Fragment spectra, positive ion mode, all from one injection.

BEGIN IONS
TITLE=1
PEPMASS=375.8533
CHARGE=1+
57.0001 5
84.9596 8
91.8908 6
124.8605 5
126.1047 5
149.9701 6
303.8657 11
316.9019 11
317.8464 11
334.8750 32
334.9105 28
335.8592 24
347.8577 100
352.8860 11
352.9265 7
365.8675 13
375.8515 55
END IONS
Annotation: Reads as inorganic or metal-containing ion. Retention 139 s.

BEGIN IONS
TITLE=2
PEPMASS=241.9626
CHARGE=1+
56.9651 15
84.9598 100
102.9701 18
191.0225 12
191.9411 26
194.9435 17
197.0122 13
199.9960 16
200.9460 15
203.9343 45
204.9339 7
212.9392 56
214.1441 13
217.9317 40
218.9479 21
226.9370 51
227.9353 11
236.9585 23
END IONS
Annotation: Reads as inorganic or metal-containing ion. Retention 163 s.

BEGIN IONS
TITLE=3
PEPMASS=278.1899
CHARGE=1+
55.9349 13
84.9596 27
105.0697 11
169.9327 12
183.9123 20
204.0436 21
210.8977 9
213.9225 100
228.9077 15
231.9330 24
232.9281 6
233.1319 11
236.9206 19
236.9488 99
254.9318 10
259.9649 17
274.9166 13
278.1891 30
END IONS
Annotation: Mass differences fit C2H7N to 233.1319. Fragments with one fitting formula: 105.0697 C8H9+. No formula scored well. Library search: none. Retention 206 s.

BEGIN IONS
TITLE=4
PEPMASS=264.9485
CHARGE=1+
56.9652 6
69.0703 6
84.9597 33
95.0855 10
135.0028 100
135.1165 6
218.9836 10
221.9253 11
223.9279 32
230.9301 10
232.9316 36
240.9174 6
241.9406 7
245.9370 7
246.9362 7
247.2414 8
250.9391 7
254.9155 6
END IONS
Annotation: Reads as inorganic or metal-containing ion. Retention 222 s.

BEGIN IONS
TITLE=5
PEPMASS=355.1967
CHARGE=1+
73.0287 99 C3H5O2+
89.0598 94 C4H9O2+
90.9766 13
133.0857 60 C6H13O3+
140.0684 6
223.1590 7
232.9275 9
258.7560 7
290.8962 58
291.8947 9
308.9043 100
318.8834 16
327.2054 7
END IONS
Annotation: C15H31O9+; most likely C15H30O9 as [M+H]+. No structure assigned. Retention 282 s.
Candidates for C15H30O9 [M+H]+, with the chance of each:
  O=C(O)CCOCCOCCOCCOCCOCCOCCO: 27%
  O=COCCOCCOCCOCCOCCOCCOCCO (in silico): 12%
  none of these: 61%

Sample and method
MS platform: Q Exactive
Study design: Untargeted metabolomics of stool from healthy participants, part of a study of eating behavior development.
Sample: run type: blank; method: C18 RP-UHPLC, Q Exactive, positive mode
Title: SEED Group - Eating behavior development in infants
